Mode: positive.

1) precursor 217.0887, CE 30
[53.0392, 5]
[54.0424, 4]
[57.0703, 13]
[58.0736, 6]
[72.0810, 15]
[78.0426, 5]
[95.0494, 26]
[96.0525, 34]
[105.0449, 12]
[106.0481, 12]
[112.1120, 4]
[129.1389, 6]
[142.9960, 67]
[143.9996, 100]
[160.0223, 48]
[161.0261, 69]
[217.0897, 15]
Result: Likely magnesium adduct ion: MgC4H16N3O4Na+. RT 11.9 min.

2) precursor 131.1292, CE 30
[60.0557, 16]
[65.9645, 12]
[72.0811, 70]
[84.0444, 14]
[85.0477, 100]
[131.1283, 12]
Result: Tentatively Agmatine, N=C(N)NCCCCN (C5H14N4, [M+H]+). RT 11.9 min.

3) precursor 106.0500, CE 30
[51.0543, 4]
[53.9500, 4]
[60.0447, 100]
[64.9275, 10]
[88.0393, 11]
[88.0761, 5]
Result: Tentatively SERINE, NC(CO)C(=O)O (C3H7NO3, [M+H]+). Likely class: Carboxylic acids and derivatives. RT 11.9 min.
Chance of each structure for C3H7NO3 [M+H]+: SERINE, NC(CO)C(=O)O: 0.61; not listed: 0.39
Peaks: 60.0447 = C2H6NO+ (loss of CH2O2); 88.0393 = C3H6NO2+ (loss of H2O)

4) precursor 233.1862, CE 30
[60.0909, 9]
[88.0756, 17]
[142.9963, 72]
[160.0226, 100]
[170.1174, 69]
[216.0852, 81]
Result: Tentative composition C11H25N2O3+. Much of the strong signal is not assigned to this ion. RT 11.9 min.

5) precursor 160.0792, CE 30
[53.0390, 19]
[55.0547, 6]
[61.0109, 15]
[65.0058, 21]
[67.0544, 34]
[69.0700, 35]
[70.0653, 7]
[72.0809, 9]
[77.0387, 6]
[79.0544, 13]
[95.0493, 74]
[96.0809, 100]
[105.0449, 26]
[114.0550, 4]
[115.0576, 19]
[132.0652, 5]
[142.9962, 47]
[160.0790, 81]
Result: Tentatively 6-methylsulfinylhexanenitrile, C[S+]([O-])CCCCCC#N (C7H13NOS, [M+H]+). RT 12.0 min.
Chance of each structure for C7H13NOS [M+H]+: 6-methylsulfinylhexanenitrile, C[S+]([O-])CCCCCC#N: 0.52; 6-(methylthio)hexanenitrile oxide, CSCCCCCC#[N+][O-]: 0.07; not listed: 0.41
Peaks: 53.0390 = C4H5+ (loss of C3H9NOS); 55.0547 = C4H7+ (loss of C3H7NOS); 61.0109 = C2H5S+ (loss of C5H9NO); 65.0058 = CH5OS+ (loss of C6H9N); 67.0544 = C5H7+ (loss of C2H7NOS); 69.0700 = C5H9+ (loss of C2H5NOS); 70.0653 = C4H8N+ (loss of C3H6OS); 72.0809 = C4H10N+ (loss of C3H4OS); 77.0387 = C6H5+ (loss of CH9NOS); 79.0544 = C6H7+ (loss of CH7NOS); 95.0493 = C6H7O+ (loss of CH7NS); 96.0809 = C6H10N+ (loss of CH4OS); 115.0576 = C6H11S+ (loss of CH3NO); 160.0790 = C7H14NOS+ precursor

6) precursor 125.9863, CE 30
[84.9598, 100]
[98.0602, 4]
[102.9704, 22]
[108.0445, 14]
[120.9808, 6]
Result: Likely calcium adduct ion: CaC3H4NO2+. RT 11.9 min.

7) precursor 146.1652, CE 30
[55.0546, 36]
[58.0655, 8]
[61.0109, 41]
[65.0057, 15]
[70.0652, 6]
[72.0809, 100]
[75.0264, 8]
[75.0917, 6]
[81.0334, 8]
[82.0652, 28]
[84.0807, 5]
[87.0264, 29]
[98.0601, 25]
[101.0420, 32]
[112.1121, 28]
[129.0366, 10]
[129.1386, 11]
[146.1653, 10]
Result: Tentatively spermidine, NCCCCNCCCN (C7H19N3, [M+H]+). The spectrum may be mixed. RT 11.9 min.

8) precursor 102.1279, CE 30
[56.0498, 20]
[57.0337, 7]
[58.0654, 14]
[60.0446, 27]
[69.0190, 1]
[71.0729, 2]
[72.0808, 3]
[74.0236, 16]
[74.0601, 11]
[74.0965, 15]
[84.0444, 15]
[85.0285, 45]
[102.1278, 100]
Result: Ion formula C6H16N+; adduct and structure open. The spectrum may be mixed. RT 12.0 min.

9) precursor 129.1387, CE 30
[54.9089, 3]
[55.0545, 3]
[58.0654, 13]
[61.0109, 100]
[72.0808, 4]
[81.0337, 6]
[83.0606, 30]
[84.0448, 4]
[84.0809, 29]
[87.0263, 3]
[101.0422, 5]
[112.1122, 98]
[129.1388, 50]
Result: C7H17N2+; most likely C7H16N2 as [M+H]+. No structure assigned. A better scan would help confirm this. The spectrum may be mixed. RT 11.9 min.
Peaks: 58.0654 = C3H8N+ (loss of C4H9N); 84.0809 = C5H10N+ (loss of C2H7N); 112.1122 = C7H14N+ (loss of NH3); 129.1388 = C7H17N2+ precursor

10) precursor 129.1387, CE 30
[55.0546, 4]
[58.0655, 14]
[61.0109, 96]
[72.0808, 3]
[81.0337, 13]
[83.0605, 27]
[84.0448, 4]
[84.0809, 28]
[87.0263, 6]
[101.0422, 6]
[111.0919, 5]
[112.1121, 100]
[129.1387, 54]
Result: C7H17N2+; most likely C7H16N2 as [M+H]+. No structure assigned. A better scan would help confirm this. The spectrum may be mixed. RT 11.9 min.
Peaks: 55.0546 = C4H7+ (loss of C3H10N2); 58.0655 = C3H8N+ (loss of C4H9N); 84.0809 = C5H10N+ (loss of C2H7N); 112.1121 = C7H14N+ (loss of NH3); 129.1387 = C7H17N2+ precursor

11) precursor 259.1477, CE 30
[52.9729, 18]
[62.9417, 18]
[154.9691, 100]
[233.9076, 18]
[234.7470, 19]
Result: Reads as inorganic or metal-containing ion. A better scan would help confirm this. RT 11.9 min.

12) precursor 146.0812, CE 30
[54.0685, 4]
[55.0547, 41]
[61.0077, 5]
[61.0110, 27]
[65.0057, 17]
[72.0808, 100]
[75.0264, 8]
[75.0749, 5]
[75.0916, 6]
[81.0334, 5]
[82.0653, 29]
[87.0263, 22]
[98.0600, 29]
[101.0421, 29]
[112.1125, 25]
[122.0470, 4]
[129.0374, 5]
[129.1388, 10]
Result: C6H12NO3+; most likely C6H11NO3 as [M+H]+. No structure assigned. Likely class: Carboxylic acids and derivatives. The spectrum may be mixed. RT 11.9 min.
Chance of each structure for C6H11NO3 [M+H]+: 2-formamido-3-methylbutanoic acid, CC(C)C(NC=O)C(=O)O: 0.07; 3-amino-4-methyl-2-oxopentanoic acid, CC(C)C(N)C(=O)C(=O)O: 0.05; N-Isobutyrylglycine, CC(C)C(=O)NCC(=O)O: 0.04; not listed: 0.84
Peaks: 55.0547 = C4H7+ (loss of C2H5NO3); 72.0808 = C4H10N+ (loss of C2H2O3); 81.0334 = C5H5O+ (loss of CH7NO2); 82.0653 = C5H8N+ (loss of CH2O2 + H2O); 98.0600 = C5H8NO+ (loss of CH4O2)

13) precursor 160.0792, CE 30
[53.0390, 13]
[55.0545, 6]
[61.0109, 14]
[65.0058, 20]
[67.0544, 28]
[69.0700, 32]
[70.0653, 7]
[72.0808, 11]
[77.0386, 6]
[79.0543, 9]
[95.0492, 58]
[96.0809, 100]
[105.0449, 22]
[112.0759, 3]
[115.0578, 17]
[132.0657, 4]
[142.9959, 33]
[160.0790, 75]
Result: Tentatively 6-methylsulfinylhexanenitrile, C[S+]([O-])CCCCCC#N (C7H13NOS, [M+H]+). RT 11.9 min.
Chance of each structure for C7H13NOS [M+H]+: 6-methylsulfinylhexanenitrile, C[S+]([O-])CCCCCC#N: 0.51; 6-(methylthio)hexanenitrile oxide, CSCCCCCC#[N+][O-]: 0.07; not listed: 0.42
Peaks: 53.0390 = C4H5+ (loss of C3H9NOS); 55.0545 = C4H7+ (loss of C3H7NOS); 61.0109 = C2H5S+ (loss of C5H9NO); 65.0058 = CH5OS+ (loss of C6H9N); 67.0544 = C5H7+ (loss of C2H7NOS); 69.0700 = C5H9+ (loss of C2H5NOS); 70.0653 = C4H8N+ (loss of C3H6OS); 72.0808 = C4H10N+ (loss of C3H4OS); 77.0386 = C6H5+ (loss of CH9NOS); 79.0543 = C6H7+ (loss of CH7NOS); 95.0492 = C6H7O+ (loss of CH7NS); 96.0809 = C6H10N+ (loss of CH4OS); 115.0578 = C6H11S+ (loss of CH3NO); 160.0790 = C7H14NOS+ precursor

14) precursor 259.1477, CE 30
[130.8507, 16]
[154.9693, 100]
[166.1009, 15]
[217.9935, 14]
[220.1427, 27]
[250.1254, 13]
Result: Reads as inorganic or metal-containing ion. A better scan would help confirm this. RT 11.9 min.

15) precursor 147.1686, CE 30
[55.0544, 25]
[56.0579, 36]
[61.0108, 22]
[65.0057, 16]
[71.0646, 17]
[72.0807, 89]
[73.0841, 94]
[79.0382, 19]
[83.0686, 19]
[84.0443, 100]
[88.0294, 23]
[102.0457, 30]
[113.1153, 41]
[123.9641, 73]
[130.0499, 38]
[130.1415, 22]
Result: Ion formula C7H20N3+; adduct and structure open. The selected precursor is its M+1 isotope peak. The spectrum may be mixed. RT 11.9 min.

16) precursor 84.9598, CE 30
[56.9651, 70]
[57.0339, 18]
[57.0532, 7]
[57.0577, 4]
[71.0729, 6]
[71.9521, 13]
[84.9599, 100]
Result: Reads as inorganic or metal-containing ion. RT 11.9 min.

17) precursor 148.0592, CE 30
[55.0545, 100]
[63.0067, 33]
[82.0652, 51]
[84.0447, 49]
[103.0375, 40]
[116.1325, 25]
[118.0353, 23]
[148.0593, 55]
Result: Mass differences fit CH3NO to 103.0375. Low-mass fragments fit 84.0447 C4H6NO+, 82.0652 C5H8N+. Formula: undetermined. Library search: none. RT 11.9 min.

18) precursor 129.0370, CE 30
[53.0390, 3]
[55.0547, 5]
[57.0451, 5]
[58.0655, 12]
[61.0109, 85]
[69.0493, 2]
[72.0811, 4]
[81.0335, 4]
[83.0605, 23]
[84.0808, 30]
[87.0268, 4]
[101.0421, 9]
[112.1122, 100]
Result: Low-mass fragments fit 83.0605 C4H7N2+, 55.0547 C4H7+. Formula: undetermined. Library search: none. The spectrum may be mixed. RT 11.9 min.

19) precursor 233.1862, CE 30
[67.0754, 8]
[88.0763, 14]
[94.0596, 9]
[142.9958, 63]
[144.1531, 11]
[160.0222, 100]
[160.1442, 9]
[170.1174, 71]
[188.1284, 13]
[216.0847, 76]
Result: Tentative composition C11H25N2O3+. Much of the strong signal is not assigned to this ion. RT 11.9 min.

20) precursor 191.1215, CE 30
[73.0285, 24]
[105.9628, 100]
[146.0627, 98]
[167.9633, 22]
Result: Reads as inorganic or metal-containing ion. A better scan would help confirm this. RT 11.9 min.

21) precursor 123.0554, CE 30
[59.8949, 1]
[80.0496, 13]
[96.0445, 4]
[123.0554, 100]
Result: C6H7N2O+; most likely C6H6N2O as [M+H]+. No structure assigned. RT 11.9 min.
Chance of each structure for C6H6N2O [M+H]+: Nicotinamide, NC(=O)c1cccnc1: 0.48; Isonicotinamide, NC(=O)c1ccncc1: 0.21; not listed: 0.31
Peaks: 80.0496 = C5H6N+ (loss of HNCO); 96.0445 = C5H6NO+ (loss of HCN); 123.0554 = C6H7N2O+ precursor

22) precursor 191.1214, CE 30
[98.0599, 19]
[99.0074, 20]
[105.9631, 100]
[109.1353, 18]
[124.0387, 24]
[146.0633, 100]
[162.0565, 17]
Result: Reads as inorganic or metal-containing ion. A better scan would help confirm this. RT 12.0 min.

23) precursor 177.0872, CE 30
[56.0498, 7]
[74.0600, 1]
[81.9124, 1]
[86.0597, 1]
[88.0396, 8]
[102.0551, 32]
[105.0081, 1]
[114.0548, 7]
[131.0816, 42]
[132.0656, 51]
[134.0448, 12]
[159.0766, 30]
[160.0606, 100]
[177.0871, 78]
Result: [M+H]+ of C6H12N2O4, probably 2-[2-aminoethyl(carboxymethyl)amino]acetic acid, NCCN(CC(=O)O)CC(=O)O. Likely class: Carboxylic acids and derivatives. RT 11.9 min.
Chance of each structure for C6H12N2O4 [M+H]+: 2-[2-aminoethyl(carboxymethyl)amino]acetic acid, NCCN(CC(=O)O)CC(=O)O: 0.71; Ethylenediaminediacetic acid, O=C(O)CNCCNCC(=O)O: 0.04; not listed: 0.25
Peaks: 56.0498 = C3H6N+ (loss of C3H7NO4); 88.0396 = C3H6NO2+ (loss of C3H7NO2); 102.0551 = C4H8NO2+ (loss of C2H5NO2); 114.0548 = C5H8NO2+ (loss of CH5NO2); 131.0816 = C5H11N2O2+ (loss of CH2O2); 132.0656 = C5H10NO3+ (loss of CH3NO); 134.0448 = C4H8NO4+ (loss of C2H5N); 159.0766 = C6H11N2O3+ (loss of H2O); 160.0606 = C6H10NO4+ (loss of NH3); 177.0871 = C6H13N2O4+ precursor

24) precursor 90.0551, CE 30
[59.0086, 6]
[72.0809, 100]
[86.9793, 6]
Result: Tentative composition C3H8NO2+. Much of the strong signal is not assigned to this ion. RT 11.9 min.

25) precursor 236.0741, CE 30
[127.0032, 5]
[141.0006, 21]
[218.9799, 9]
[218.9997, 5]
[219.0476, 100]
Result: Tentative composition C12H14NO2S+. RT 11.9 min.
Peaks: 141.0006 = C6H5O2S+ (loss of C6H9N); 219.0476 = C12H11O2S+ (loss of NH3)

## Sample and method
Species: Arabidopsis thaliana
Acquired on: Thermo Q Exactive HF hybrid Orbitrap
Material: plant tissue
Method: HILIC amide, positive mode
Title: Arabidopsis Nit1 knockout metabolomics
Accession: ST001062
